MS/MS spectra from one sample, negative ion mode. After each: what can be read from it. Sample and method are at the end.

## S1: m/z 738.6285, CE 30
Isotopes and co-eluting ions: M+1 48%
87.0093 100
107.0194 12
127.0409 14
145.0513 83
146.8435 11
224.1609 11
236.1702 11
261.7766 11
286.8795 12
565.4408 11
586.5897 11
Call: Candidate ion formulas, none certain: C43H85N3O4P- (73% of fragment height). By mass alone: 127.0409 C6H7O3-, 87.0093 C3H3O3-. Observed at 23.6 min.

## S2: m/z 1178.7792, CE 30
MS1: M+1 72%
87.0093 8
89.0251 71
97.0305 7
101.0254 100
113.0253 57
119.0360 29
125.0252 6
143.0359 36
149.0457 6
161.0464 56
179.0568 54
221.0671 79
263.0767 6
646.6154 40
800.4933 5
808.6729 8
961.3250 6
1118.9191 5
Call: [M+HCOO]- of C60H111NO18; a weak lead is iGb3Cer d18:1/24:1, CCCCCCCCC=CCCCCCCCCCCCCCC(=O)NC(COC1OC(CO)C(OC2OC(CO)C(O)C(OC3OC(CO)C(O)C(O)C3O)C2O)C(O)C1O)C(O)C=CCCCCCCCCCCCCC or something close to it. Likely class: Sphingolipids. Observed at 23.6 min.
Candidates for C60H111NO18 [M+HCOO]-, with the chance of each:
  CCCCCCCCC=CCCCCCCCCCCCCCC(=O)NC(COC1OC(CO)C(OC2OC(CO)C(OC3OC(CO)C(O)C(O)C3O)C(O)C2O)C(O)C1O)C(O)C=CCCCCCCCCCCCCC, p=0.08
  iGb3Cer d18:1/24:1, CCCCCCCCC=CCCCCCCCCCCCCCC(=O)NC(COC1OC(CO)C(OC2OC(CO)C(O)C(OC3OC(CO)C(O)C(O)C3O)C2O)C(O)C1O)C(O)C=CCCCCCCCCCCCCC, p=0.05
  other, p=0.87
Annotated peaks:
  87.0093: C3H3O3-
  89.0251: C3H5O3-
  97.0305: C5H5O2-
  101.0254: C4H5O3-
  113.0253: C5H5O3-
  119.0360: C4H7O4-
  125.0252: C6H5O3-
  143.0359: C6H7O4-
  149.0457: C5H9O5-
  161.0464: C6H9O5-
  179.0568: C6H11O6-
  221.0671: C8H13O7-
  263.0767: C10H15O8-

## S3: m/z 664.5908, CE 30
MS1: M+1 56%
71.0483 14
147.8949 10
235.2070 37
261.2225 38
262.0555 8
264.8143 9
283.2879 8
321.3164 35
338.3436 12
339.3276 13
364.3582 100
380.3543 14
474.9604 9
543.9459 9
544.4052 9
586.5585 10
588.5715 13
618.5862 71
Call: Candidate ion formulas, none certain: C41H78NO5- (68% of fragment height). Under C41H78NO5-: assigned ions: 618.5862 C40H76NO3-, 588.5715 C39H74NO2-, 586.5585 C39H72NO2-, 380.3543 C24H46NO2-, 364.3582 C24H46NO-, 339.3276 C22H43O2-, 338.3436 C22H44NO-, 321.3164 C22H41O-, 261.2225 C18H29O-, 235.2070 C16H27O-. Losses from the precursor: CH2O2 to 618.5862. Observed at 23.7 min.

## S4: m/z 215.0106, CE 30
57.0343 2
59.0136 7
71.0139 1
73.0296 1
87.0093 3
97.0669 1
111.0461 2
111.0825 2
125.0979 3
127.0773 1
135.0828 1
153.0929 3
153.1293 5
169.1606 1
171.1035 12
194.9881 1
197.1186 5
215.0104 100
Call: By mass alone: 87.0093 C3H3O3-, 73.0296 C3H5O2-, 71.0139 C3H3O2-, 59.0136 C2H3O2-, 57.0343 C3H5O-. The spectrum may be mixed. Observed at 23.7 min.

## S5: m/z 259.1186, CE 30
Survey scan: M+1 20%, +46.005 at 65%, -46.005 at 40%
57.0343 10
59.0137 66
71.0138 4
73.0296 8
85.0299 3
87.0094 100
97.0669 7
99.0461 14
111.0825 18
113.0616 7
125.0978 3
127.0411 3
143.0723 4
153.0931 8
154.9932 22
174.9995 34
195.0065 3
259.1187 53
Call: Tentative composition C12H19O6-. Observed at 23.8 min.
Annotated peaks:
  57.0343: C3H5O-
  59.0137: C2H3O2-
  73.0296: C3H5O2- (C9H14O4 lost)
  87.0094: C3H3O3- (C9H16O3 lost)
  97.0669: C6H9O- (C6H10O5 lost)
  99.0461: C5H7O2- (C7H12O4 lost)
  111.0825: C7H11O- (C5H8O5 lost)
  113.0616: C6H9O2- (C6H10O4 lost)
  153.0931: C9H13O2- (C3H6O4 lost)
  259.1187: C12H19O6- (precursor)

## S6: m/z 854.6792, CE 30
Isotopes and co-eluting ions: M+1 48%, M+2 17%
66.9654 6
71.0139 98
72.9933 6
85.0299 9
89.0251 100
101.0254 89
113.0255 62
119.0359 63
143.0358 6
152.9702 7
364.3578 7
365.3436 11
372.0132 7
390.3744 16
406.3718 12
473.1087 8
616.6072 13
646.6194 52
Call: By mass alone: 89.0251 C3H5O3-, 85.0299 C4H5O2-, 72.9933 C2HO3-, 71.0139 C3H3O2-. Commonly read as 89.0251 (lactate), though other structures fit. Observed at 23.8 min.

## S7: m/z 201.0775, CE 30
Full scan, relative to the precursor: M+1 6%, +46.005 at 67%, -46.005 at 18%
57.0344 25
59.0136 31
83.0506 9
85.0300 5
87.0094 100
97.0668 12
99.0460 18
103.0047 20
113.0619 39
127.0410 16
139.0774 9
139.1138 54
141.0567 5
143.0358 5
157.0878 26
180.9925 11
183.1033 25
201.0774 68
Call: Tentative composition C9H13O5-. Observed at 23.8 min.
Annotated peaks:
  57.0344: C3H5O- (C6H8O4 lost)
  59.0136: C2H3O2- (C7H10O3 lost)
  83.0506: C5H7O- (C4H6O4 lost)
  85.0300: C4H5O2- (C5H8O3 lost)
  87.0094: C3H3O3- (C6H10O2 lost)
  97.0668: C6H9O- (C3H4O4 lost)
  99.0460: C5H7O2- (C4H6O3 lost)
  103.0047: C3H3O4- (C6H10O lost)
  113.0619: C6H9O2- (C3H4O3 lost)
  127.0410: C6H7O3- (C3H6O2 lost)
  139.0774: C8H11O2- (CH2O3 lost)
  141.0567: C7H9O3- (C2H4O2 lost)
  143.0358: C6H7O4- (C3H6O lost)
  157.0878: C8H13O3- (CO2 lost)
  201.0774: C9H13O5- (precursor)

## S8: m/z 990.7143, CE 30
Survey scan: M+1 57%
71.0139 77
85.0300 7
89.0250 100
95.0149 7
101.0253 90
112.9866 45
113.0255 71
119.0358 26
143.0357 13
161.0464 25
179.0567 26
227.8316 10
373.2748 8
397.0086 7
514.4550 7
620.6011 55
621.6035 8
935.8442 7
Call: By mass alone: 89.0250 C3H5O3-, 85.0300 C4H5O2-, 71.0139 C3H3O2-. Commonly read as 89.0250 (lactate), though other structures fit. Observed at 23.8 min.

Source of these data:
Source: Homo sapiens
Acquired on: Thermo Q Exactive Orbitrap
This injection: strain: MiaPaCa-2; material: pancreatic cancer cells; extract: methanol/MTBE/water lipid extraction (upper MTBE phase); chromatography: Reversed phase; Cadenza CD-C18 HPLC column (3.0 μm) 2.0 mm i.d. x 150 mm length (Imtakt, CD025)
Study: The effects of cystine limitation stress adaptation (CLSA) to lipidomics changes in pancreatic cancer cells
